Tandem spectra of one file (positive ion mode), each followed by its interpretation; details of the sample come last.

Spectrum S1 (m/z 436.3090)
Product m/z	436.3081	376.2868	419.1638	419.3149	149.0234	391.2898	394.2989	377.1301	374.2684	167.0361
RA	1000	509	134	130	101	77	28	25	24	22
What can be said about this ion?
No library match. Formula candidates: C22H46NO5S+ 0.40. Losses from the precursor: C2H4O2 to 376.2868. RT = 272 s

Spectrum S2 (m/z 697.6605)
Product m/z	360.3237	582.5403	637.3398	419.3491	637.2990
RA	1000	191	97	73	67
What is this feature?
Probably FA 22:1 amide, C22H43NO, as [2M+Na]+. Another ion of the same compound would help confirm this. RT = 275 s

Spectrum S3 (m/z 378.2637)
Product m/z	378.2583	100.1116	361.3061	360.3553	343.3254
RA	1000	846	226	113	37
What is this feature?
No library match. Formula candidates: C22H36NO4+ 0.42. By mass alone: 100.1116 C6H14N+. RT = 304 s

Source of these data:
Species: Mus musculus
Sample: material: tibialis anterior skeletal muscle; genotype: mdx/mTR mutant; method: positive mode; health: muscular dystrophy model
Data set: Metabolomics Workbench ST000753 - GNPS - Comparison of the metabolome and lipidome of wild type and mdx/mTR mice
